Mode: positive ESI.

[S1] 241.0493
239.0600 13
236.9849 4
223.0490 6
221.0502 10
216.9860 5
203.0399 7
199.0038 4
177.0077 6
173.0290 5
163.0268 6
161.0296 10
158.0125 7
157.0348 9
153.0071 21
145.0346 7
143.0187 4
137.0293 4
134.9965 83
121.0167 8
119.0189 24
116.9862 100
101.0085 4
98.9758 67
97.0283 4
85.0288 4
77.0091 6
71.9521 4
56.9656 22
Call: Reads as calcium adduct ion (CaC8H13N2O4+). Confidence 0.58. CE 27.5.

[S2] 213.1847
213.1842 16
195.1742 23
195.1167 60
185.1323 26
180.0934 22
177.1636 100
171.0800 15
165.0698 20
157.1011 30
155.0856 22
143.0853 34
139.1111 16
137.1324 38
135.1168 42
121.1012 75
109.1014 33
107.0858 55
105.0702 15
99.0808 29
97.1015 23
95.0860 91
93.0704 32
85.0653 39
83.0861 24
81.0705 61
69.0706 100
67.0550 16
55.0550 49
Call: Likely formula C13H24O2 ([M+H]+, ion C13H25O2+). Confidence 0.87. CE 27.5.
Peak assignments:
- 55.0550 = C4H7+ loss of C9H18O2
- 67.0550 = C5H7+ loss of C8H18O2
- 69.0706 = C5H9+ loss of C8H16O2
- 81.0705 = C6H9+ loss of C7H16O2
- 83.0861 = C6H11+ loss of C7H14O2
- 85.0653 = C5H9O+ loss of C8H16O
- 93.0704 = C7H9+ loss of C6H16O2
- 95.0860 = C7H11+ loss of C6H14O2
- 97.1015 = C7H13+ loss of C6H12O2
- 99.0808 = C6H11O+ loss of C7H14O
- 105.0702 = C8H9+ loss of C5H16O2
- 107.0858 = C8H11+ loss of C5H14O2
- 109.1014 = C8H13+ loss of C5H12O2
- 135.1168 = C10H15+ loss of C3H10O2
- 137.1324 = C10H17+ loss of C3H8O2
- 139.1111 = C9H15O+ loss of C4H10O
- 177.1636 = C13H21+ loss of 2 H2O
- 195.1742 = C13H23O+ loss of H2O
- 213.1842 = C13H25O2+ precursor

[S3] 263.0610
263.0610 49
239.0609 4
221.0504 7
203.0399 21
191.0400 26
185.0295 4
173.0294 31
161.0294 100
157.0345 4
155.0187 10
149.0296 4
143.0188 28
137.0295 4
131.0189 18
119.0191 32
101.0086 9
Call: Losses from the precursor: C2H4O2 to 203.0399, C5H8O4 to 131.0189. CE 27.5.

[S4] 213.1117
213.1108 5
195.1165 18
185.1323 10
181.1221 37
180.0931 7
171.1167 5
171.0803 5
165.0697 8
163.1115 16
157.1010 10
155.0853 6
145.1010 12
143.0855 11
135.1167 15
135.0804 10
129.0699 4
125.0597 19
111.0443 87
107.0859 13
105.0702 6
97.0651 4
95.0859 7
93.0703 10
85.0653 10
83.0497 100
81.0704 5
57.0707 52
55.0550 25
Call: Likely formula C11H16O4 ([M+H]+, ion C11H17O4+). Confidence 0.82. CE 27.5.
Peak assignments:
- 55.0550 = C4H7+ loss of C7H10O4
- 57.0707 = C4H9+ loss of C7H8O4
- 81.0704 = C6H9+ loss of C5H8O4
- 83.0497 = C5H7O+ loss of C6H10O3
- 85.0653 = C5H9O+ loss of C6H8O3
- 93.0703 = C7H9+ loss of C4H8O4
- 95.0859 = C7H11+ loss of C4H6O4
- 97.0651 = C6H9O+ loss of C5H8O3
- 105.0702 = C8H9+ loss of C3H8O4
- 107.0859 = C8H11+ loss of C3H6O4
- 111.0443 = C6H7O2+ loss of C5H10O2
- 125.0597 = C7H9O2+ loss of C4H8O2
- 129.0699 = C10H9+ loss of CH8O4
- 135.0804 = C9H11O+ loss of C2H6O3
- 135.1167 = C10H15+ loss of CH2O4
- 213.1108 = C11H17O4+ precursor

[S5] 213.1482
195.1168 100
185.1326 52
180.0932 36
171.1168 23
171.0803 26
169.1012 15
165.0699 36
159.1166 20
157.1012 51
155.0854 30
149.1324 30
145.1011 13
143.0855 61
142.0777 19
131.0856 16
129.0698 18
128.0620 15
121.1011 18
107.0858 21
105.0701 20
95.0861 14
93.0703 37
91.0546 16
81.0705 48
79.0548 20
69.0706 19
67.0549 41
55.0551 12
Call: Tentative composition C12H21O3+. Confidence 0.78. CE 27.5.
Peak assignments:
- 55.0551 = C4H7+ loss of C8H14O3
- 67.0549 = C5H7+ loss of C7H14O3
- 69.0706 = C5H9+ loss of C7H12O3
- 79.0548 = C6H7+ loss of C6H14O3
- 81.0705 = C6H9+ loss of C6H12O3
- 91.0546 = C7H7+ loss of C5H14O3
- 93.0703 = C7H9+ loss of C5H12O3
- 95.0861 = C7H11+ loss of C5H10O3
- 105.0701 = C8H9+ loss of C4H12O3
- 107.0858 = C8H11+ loss of C4H10O3
- 121.1011 = C9H13+ loss of C3H8O3
- 129.0698 = C10H9+ loss of C2H12O3
- 131.0856 = C10H11+ loss of C2H10O3
- 143.0855 = C11H11+ loss of CH10O3
- 145.1011 = C11H13+ loss of CH8O3
- 149.1324 = C11H17+ loss of CH2O2 + H2O
- 159.1166 = C12H15+ loss of 3 H2O

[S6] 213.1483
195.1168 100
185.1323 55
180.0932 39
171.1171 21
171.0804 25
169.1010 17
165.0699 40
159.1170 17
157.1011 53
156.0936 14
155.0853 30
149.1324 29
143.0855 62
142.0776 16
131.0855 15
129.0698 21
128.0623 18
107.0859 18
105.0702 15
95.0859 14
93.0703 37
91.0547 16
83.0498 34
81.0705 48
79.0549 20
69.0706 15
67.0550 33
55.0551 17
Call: Tentative composition C12H21O3+. Confidence 0.78. CE 27.5.
Peak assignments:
- 55.0551 = C4H7+ loss of C8H14O3
- 67.0550 = C5H7+ loss of C7H14O3
- 69.0706 = C5H9+ loss of C7H12O3
- 79.0549 = C6H7+ loss of C6H14O3
- 81.0705 = C6H9+ loss of C6H12O3
- 83.0498 = C5H7O+ loss of C7H14O2
- 91.0547 = C7H7+ loss of C5H14O3
- 93.0703 = C7H9+ loss of C5H12O3
- 95.0859 = C7H11+ loss of C5H10O3
- 105.0702 = C8H9+ loss of C4H12O3
- 107.0859 = C8H11+ loss of C4H10O3
- 129.0698 = C10H9+ loss of C2H12O3
- 131.0855 = C10H11+ loss of C2H10O3
- 143.0855 = C11H11+ loss of CH10O3
- 149.1324 = C11H17+ loss of CH2O2 + H2O
- 159.1170 = C12H15+ loss of 3 H2O

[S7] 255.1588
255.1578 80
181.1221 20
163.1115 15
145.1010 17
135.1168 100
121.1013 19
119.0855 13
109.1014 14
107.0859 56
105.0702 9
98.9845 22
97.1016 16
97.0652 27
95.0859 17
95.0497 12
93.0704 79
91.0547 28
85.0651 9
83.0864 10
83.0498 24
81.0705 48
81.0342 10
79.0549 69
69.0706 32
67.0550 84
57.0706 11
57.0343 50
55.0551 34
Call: Likely formula C14H22O4 ([M+H]+, ion C14H23O4+). Confidence 0.72. CE 27.5.
Peak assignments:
- 55.0551 = C4H7+
- 57.0343 = C3H5O+ loss of C11H18O3
- 57.0706 = C4H9+ loss of C10H14O4
- 67.0550 = C5H7+ loss of C9H16O4
- 69.0706 = C5H9+ loss of C9H14O4
- 79.0549 = C6H7+ loss of C8H16O4
- 81.0342 = C5H5O+ loss of C9H18O3
- 81.0705 = C6H9+ loss of C8H14O4
- 83.0498 = C5H7O+ loss of C9H16O3
- 83.0864 = C6H11+ loss of C8H12O4
- 85.0651 = C5H9O+ loss of C9H14O3
- 91.0547 = C7H7+ loss of C7H16O4
- 93.0704 = C7H9+ loss of C7H14O4
- 95.0497 = C6H7O+ loss of C8H16O3
- 95.0859 = C7H11+ loss of C7H12O4
- 97.0652 = C6H9O+ loss of C8H14O3
- 97.1016 = C7H13+ loss of C7H10O4
- 105.0702 = C8H9+ loss of C6H14O4
- 107.0859 = C8H11+ loss of C6H12O4
- 109.1014 = C8H13+ loss of C6H10O4
- 119.0855 = C9H11+ loss of C5H12O4
- 121.1013 = C9H13+ loss of C5H10O4
- 135.1168 = C10H15+ loss of C4H8O4
- 145.1010 = C11H13+ loss of C3H10O4
- 163.1115 = C11H15O+ loss of C3H8O3
- 181.1221 = C11H17O2+ loss of C3H6O2
- 255.1578 = C14H23O4+ precursor

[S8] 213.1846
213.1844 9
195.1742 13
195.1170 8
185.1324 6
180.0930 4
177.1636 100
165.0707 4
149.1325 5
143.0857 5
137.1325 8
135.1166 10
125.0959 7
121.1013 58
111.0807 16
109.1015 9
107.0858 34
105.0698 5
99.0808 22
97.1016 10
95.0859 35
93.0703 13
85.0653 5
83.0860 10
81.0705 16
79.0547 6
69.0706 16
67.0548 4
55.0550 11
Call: Likely formula C13H24O2 ([M+H]+, ion C13H25O2+). Confidence 0.88. CE 27.5.
Peak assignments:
- 55.0550 = C4H7+ loss of C9H18O2
- 67.0548 = C5H7+ loss of C8H18O2
- 69.0706 = C5H9+ loss of C8H16O2
- 79.0547 = C6H7+ loss of C7H18O2
- 81.0705 = C6H9+ loss of C7H16O2
- 83.0860 = C6H11+ loss of C7H14O2
- 85.0653 = C5H9O+ loss of C8H16O
- 93.0703 = C7H9+ loss of C6H16O2
- 95.0859 = C7H11+ loss of C6H14O2
- 97.1016 = C7H13+ loss of C6H12O2
- 99.0808 = C6H11O+ loss of C7H14O
- 105.0698 = C8H9+ loss of C5H16O2
- 107.0858 = C8H11+ loss of C5H14O2
- 109.1015 = C8H13+ loss of C5H12O2
- 111.0807 = C7H11O+ loss of C6H14O
- 125.0959 = C8H13O+ loss of C5H12O
- 135.1166 = C10H15+ loss of C3H10O2
- 137.1325 = C10H17+ loss of C3H8O2
- 149.1325 = C11H17+ loss of C2H8O2
- 177.1636 = C13H21+ loss of 2 H2O
- 195.1742 = C13H23O+ loss of H2O
- 213.1844 = C13H25O2+ precursor

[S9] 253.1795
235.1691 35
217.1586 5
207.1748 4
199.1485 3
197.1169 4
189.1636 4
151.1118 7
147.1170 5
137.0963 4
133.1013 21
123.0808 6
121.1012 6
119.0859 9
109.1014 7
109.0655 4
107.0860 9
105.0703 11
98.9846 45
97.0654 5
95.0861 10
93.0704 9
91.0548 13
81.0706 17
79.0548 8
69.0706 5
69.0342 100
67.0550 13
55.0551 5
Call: A weak lead: FA 15:3;O, C15H24O3, [M+H]+. Confidence 0.51. CE 27.5.
Peak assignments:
- 55.0551 = C4H7+ loss of C11H18O3
- 67.0550 = C5H7+ loss of C10H18O3
- 69.0342 = C4H5O+ loss of C11H20O2
- 69.0706 = C5H9+ loss of C10H16O3
- 79.0548 = C6H7+ loss of C9H18O3
- 81.0706 = C6H9+ loss of C9H16O3
- 91.0548 = C7H7+ loss of C8H18O3
- 93.0704 = C7H9+ loss of C8H16O3
- 95.0861 = C7H11+ loss of C8H14O3
- 97.0654 = C6H9O+ loss of C9H16O2
- 105.0703 = C8H9+ loss of C7H16O3
- 107.0860 = C8H11+ loss of C7H14O3
- 109.0655 = C7H9O+ loss of C8H16O2
- 109.1014 = C8H13+ loss of C7H12O3
- 119.0859 = C9H11+ loss of C6H14O3
- 121.1012 = C9H13+ loss of C6H12O3
- 123.0808 = C8H11O+ loss of C7H14O2
- 133.1013 = C10H13+ loss of C5H12O3
- 147.1170 = C11H15+ loss of C4H10O3
- 151.1118 = C10H15O+ loss of C5H10O2
- 217.1586 = C15H21O+ loss of 2 H2O
- 235.1691 = C15H23O2+ loss of H2O

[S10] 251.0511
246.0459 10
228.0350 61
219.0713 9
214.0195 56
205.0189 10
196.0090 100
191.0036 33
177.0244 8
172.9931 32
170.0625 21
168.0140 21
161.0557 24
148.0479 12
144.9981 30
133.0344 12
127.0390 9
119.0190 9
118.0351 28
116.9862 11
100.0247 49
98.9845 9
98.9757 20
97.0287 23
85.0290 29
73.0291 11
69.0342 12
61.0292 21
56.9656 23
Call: Small ions: 127.0390 C6H7O3+, 97.0287 C5H5O2+. CE 27.5.

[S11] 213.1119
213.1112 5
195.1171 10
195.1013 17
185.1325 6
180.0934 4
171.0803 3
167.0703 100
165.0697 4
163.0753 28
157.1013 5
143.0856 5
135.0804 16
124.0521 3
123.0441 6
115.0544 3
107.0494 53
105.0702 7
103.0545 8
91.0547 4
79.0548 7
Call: [M+H]+ of C11H16O4; best candidate, uncertain: 4-(3-hydroxypropyl)-2,6-dimethoxyphenol, COc1cc(CCCO)cc(OC)c1O. Class: Phenols. Confidence 0.65. CE 27.5.
Ranked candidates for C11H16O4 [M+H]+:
- 4-(3-hydroxypropyl)-2,6-dimethoxyphenol, COc1cc(CCCO)cc(OC)c1O 65%
- something else 35%
Peak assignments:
- 79.0548 = C6H7+ loss of C5H10O4
- 91.0547 = C7H7+ loss of C4H10O4
- 103.0545 = C8H7+ loss of C3H10O4
- 105.0702 = C8H9+ loss of C3H8O4
- 107.0494 = C7H7O+ loss of C4H10O3
- 123.0441 = C7H7O2+ loss of C4H10O2
- 135.0804 = C9H11O+ loss of C2H6O3
- 163.0753 = C10H11O2+ loss of CH6O2
- 167.0703 = C9H11O3+ loss of C2H6O
- 195.1013 = C11H15O3+ loss of H2O
- 213.1112 = C11H17O4+ precursor

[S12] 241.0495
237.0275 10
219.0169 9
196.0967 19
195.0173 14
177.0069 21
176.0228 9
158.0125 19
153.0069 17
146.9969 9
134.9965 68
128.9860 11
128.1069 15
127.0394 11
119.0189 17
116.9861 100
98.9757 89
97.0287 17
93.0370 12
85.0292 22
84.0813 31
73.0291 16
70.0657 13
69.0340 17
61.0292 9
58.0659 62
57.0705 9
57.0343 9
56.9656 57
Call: Reads as calcium adduct ion (CaC8H13N2O4+). Confidence 0.53. CE 27.5.

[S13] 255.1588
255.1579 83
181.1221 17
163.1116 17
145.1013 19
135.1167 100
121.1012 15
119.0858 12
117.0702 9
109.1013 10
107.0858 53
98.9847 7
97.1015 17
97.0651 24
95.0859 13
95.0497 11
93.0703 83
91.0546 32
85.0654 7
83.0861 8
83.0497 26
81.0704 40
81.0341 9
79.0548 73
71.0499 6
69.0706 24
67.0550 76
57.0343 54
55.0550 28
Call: Likely formula C14H22O4 ([M+H]+, ion C14H23O4+). Confidence 0.72. CE 27.5.
Peak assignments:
- 55.0550 = C4H7+
- 57.0343 = C3H5O+ loss of C11H18O3
- 67.0550 = C5H7+ loss of C9H16O4
- 69.0706 = C5H9+ loss of C9H14O4
- 71.0499 = C4H7O+ loss of C10H16O3
- 79.0548 = C6H7+ loss of C8H16O4
- 81.0341 = C5H5O+ loss of C9H18O3
- 81.0704 = C6H9+ loss of C8H14O4
- 83.0497 = C5H7O+ loss of C9H16O3
- 83.0861 = C6H11+ loss of C8H12O4
- 85.0654 = C5H9O+ loss of C9H14O3
- 91.0546 = C7H7+ loss of C7H16O4
- 93.0703 = C7H9+ loss of C7H14O4
- 95.0497 = C6H7O+ loss of C8H16O3
- 95.0859 = C7H11+ loss of C7H12O4
- 97.0651 = C6H9O+ loss of C8H14O3
- 97.1015 = C7H13+ loss of C7H10O4
- 107.0858 = C8H11+ loss of C6H12O4
- 109.1013 = C8H13+ loss of C6H10O4
- 117.0702 = C9H9+ loss of C5H14O4
- 119.0858 = C9H11+ loss of C5H12O4
- 121.1012 = C9H13+ loss of C5H10O4
- 135.1167 = C10H15+ loss of C4H8O4
- 145.1013 = C11H13+ loss of C3H10O4
- 163.1116 = C11H15O+ loss of C3H8O3
- 181.1221 = C11H17O2+ loss of C3H6O2
- 255.1579 = C14H23O4+ precursor

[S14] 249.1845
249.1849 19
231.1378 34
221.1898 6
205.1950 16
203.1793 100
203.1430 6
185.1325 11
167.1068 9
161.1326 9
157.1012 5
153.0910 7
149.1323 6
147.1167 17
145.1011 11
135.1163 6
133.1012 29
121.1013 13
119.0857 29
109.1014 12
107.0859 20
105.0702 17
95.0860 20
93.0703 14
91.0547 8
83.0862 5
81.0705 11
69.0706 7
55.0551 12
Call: Likely formula C16H24O2 ([M+H]+, ion C16H25O2+). Confidence 0.89. CE 27.5.
Peak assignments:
- 55.0551 = C4H7+ loss of C12H18O2
- 69.0706 = C5H9+ loss of C11H16O2
- 81.0705 = C6H9+ loss of C10H16O2
- 83.0862 = C6H11+ loss of C10H14O2
- 91.0547 = C7H7+ loss of C9H18O2
- 93.0703 = C7H9+ loss of C9H16O2
- 95.0860 = C7H11+ loss of C9H14O2
- 105.0702 = C8H9+ loss of C8H16O2
- 107.0859 = C8H11+ loss of C8H14O2
- 109.1014 = C8H13+ loss of C8H12O2
- 119.0857 = C9H11+ loss of C7H14O2
- 121.1013 = C9H13+ loss of C7H12O2
- 133.1012 = C10H13+ loss of C6H12O2
- 135.1163 = C10H15+ loss of C6H10O2
- 145.1011 = C11H13+ loss of C5H12O2
- 147.1167 = C11H15+ loss of C5H10O2
- 149.1323 = C11H17+ loss of C5H8O2
- 153.0910 = C9H13O2+ loss of C7H12
- 161.1326 = C12H17+ loss of C4H8O2
- 167.1068 = C10H15O2+ loss of C6H10
- 185.1325 = C14H17+ loss of C2H8O2
- 203.1430 = C14H19O+ loss of C2H6O
- 203.1793 = C15H23+ loss of CH2O2
- 205.1950 = C15H25+ loss of CO2
- 221.1898 = C15H25O+ loss of CO
- 249.1849 = C16H25O2+ precursor

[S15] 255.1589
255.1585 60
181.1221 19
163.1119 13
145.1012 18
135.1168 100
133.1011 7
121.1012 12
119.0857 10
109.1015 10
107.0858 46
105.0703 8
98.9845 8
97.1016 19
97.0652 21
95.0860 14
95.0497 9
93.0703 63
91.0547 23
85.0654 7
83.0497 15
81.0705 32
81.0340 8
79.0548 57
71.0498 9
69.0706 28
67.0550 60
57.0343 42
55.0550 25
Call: Likely formula C14H22O4 ([M+H]+, ion C14H23O4+). Confidence 0.72. CE 27.5.
Peak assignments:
- 55.0550 = C4H7+
- 57.0343 = C3H5O+ loss of C11H18O3
- 67.0550 = C5H7+ loss of C9H16O4
- 69.0706 = C5H9+ loss of C9H14O4
- 71.0498 = C4H7O+ loss of C10H16O3
- 79.0548 = C6H7+ loss of C8H16O4
- 81.0340 = C5H5O+ loss of C9H18O3
- 81.0705 = C6H9+ loss of C8H14O4
- 83.0497 = C5H7O+ loss of C9H16O3
- 85.0654 = C5H9O+ loss of C9H14O3
- 91.0547 = C7H7+ loss of C7H16O4
- 93.0703 = C7H9+ loss of C7H14O4
- 95.0497 = C6H7O+ loss of C8H16O3
- 95.0860 = C7H11+ loss of C7H12O4
- 97.0652 = C6H9O+ loss of C8H14O3
- 97.1016 = C7H13+ loss of C7H10O4
- 105.0703 = C8H9+ loss of C6H14O4
- 107.0858 = C8H11+ loss of C6H12O4
- 109.1015 = C8H13+ loss of C6H10O4
- 119.0857 = C9H11+ loss of C5H12O4
- 121.1012 = C9H13+ loss of C5H10O4
- 133.1011 = C10H13+ loss of C4H10O4
- 135.1168 = C10H15+ loss of C4H8O4
- 145.1012 = C11H13+ loss of C3H10O4
- 163.1119 = C11H15O+ loss of C3H8O3
- 181.1221 = C11H17O2+ loss of C3H6O2
- 255.1585 = C14H23O4+ precursor

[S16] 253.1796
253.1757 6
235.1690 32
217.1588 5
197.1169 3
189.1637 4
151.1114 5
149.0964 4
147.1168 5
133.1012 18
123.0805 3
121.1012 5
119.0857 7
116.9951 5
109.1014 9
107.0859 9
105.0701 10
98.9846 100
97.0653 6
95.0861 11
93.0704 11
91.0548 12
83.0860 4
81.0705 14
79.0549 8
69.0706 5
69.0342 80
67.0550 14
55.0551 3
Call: Ion formula C15H25O3+; adduct and structure open. Confidence 1.00. CE 27.5.
Peak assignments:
- 67.0550 = C5H7+ loss of C10H18O3
- 69.0342 = C4H5O+ loss of C11H20O2
- 69.0706 = C5H9+ loss of C10H16O3
- 79.0549 = C6H7+ loss of C9H18O3
- 81.0705 = C6H9+ loss of C9H16O3
- 91.0548 = C7H7+ loss of C8H18O3
- 93.0704 = C7H9+ loss of C8H16O3
- 95.0861 = C7H11+ loss of C8H14O3
- 97.0653 = C6H9O+ loss of C9H16O2
- 105.0701 = C8H9+ loss of C7H16O3
- 107.0859 = C8H11+ loss of C7H14O3
- 109.1014 = C8H13+ loss of C7H12O3
- 119.0857 = C9H11+ loss of C6H14O3
- 121.1012 = C9H13+ loss of C6H12O3
- 133.1012 = C10H13+ loss of C5H12O3
- 147.1168 = C11H15+ loss of C4H10O3
- 151.1114 = C10H15O+ loss of C5H10O2
- 189.1637 = C14H21+ loss of CH2O2 + H2O
- 217.1588 = C15H21O+ loss of 2 H2O
- 235.1690 = C15H23O2+ loss of H2O

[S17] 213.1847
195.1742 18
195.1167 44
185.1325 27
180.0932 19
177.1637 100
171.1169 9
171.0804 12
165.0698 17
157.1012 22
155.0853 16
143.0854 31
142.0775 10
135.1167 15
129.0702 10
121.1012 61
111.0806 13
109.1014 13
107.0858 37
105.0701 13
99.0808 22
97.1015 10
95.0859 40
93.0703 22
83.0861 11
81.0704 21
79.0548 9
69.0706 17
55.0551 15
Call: Tentative composition C13H25O2+. This spectrum alone may not be enough to confirm it. Confidence 0.76. CE 27.5.
Peak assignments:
- 55.0551 = C4H7+ loss of C9H18O2
- 69.0706 = C5H9+ loss of C8H16O2
- 79.0548 = C6H7+ loss of C7H18O2
- 81.0704 = C6H9+ loss of C7H16O2
- 83.0861 = C6H11+ loss of C7H14O2
- 93.0703 = C7H9+ loss of C6H16O2
- 95.0859 = C7H11+ loss of C6H14O2
- 97.1015 = C7H13+ loss of C6H12O2
- 99.0808 = C6H11O+ loss of C7H14O
- 105.0701 = C8H9+ loss of C5H16O2
- 107.0858 = C8H11+ loss of C5H14O2
- 109.1014 = C8H13+ loss of C5H12O2
- 111.0806 = C7H11O+ loss of C6H14O
- 135.1167 = C10H15+ loss of C3H10O2
- 177.1637 = C13H21+ loss of 2 H2O
- 195.1742 = C13H23O+ loss of H2O

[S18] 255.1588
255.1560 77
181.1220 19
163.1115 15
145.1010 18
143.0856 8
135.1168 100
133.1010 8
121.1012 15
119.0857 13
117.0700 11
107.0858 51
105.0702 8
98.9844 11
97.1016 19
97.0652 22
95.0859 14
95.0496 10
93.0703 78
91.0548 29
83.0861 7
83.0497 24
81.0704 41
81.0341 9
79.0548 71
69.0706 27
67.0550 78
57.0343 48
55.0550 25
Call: Small ions: 163.1115 C11H15O+, 135.1168 C10H15+, 133.1010 C10H13+, 121.1012 C9H13+, 119.0857 C9H11+, 107.0858 C8H11+, 105.0702 C8H9+, 97.1016 C7H13+, 97.0652 C6H9O+, 95.0859 C7H11+, 95.0496 C6H7O+, 93.0703 C7H9+, 91.0548 C7H7+, 83.0861 C6H11+, 83.0497 C5H7O+, 81.0704 C6H9+, 81.0341 C5H5O+, 79.0548 C6H7+. Often a marker: 91.0548 (benzyl or tropylium); isomers are possible. CE 27.5.

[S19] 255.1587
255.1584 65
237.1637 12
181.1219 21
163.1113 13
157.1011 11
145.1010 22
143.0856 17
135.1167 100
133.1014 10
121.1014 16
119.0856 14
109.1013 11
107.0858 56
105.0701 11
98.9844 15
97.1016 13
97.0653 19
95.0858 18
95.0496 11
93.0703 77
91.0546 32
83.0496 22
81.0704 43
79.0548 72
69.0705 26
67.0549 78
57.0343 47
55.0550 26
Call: Likely formula C14H22O4 ([M+H]+, ion C14H23O4+). Confidence 0.71. CE 27.5.
Peak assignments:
- 55.0550 = C4H7+
- 57.0343 = C3H5O+ loss of C11H18O3
- 67.0549 = C5H7+ loss of C9H16O4
- 69.0705 = C5H9+ loss of C9H14O4
- 79.0548 = C6H7+ loss of C8H16O4
- 81.0704 = C6H9+ loss of C8H14O4
- 83.0496 = C5H7O+ loss of C9H16O3
- 91.0546 = C7H7+ loss of C7H16O4
- 93.0703 = C7H9+ loss of C7H14O4
- 95.0496 = C6H7O+ loss of C8H16O3
- 95.0858 = C7H11+ loss of C7H12O4
- 97.0653 = C6H9O+ loss of C8H14O3
- 97.1016 = C7H13+ loss of C7H10O4
- 105.0701 = C8H9+ loss of C6H14O4
- 107.0858 = C8H11+ loss of C6H12O4
- 109.1013 = C8H13+ loss of C6H10O4
- 119.0856 = C9H11+ loss of C5H12O4
- 121.1014 = C9H13+ loss of C5H10O4
- 133.1014 = C10H13+ loss of C4H10O4
- 135.1167 = C10H15+ loss of C4H8O4
- 143.0856 = C11H11+ loss of C3H12O4
- 145.1010 = C11H13+ loss of C3H10O4
- 157.1011 = C12H13+ loss of C2H10O4
- 163.1113 = C11H15O+ loss of C3H8O3
- 181.1219 = C11H17O2+ loss of C3H6O2
- 255.1584 = C14H23O4+ precursor
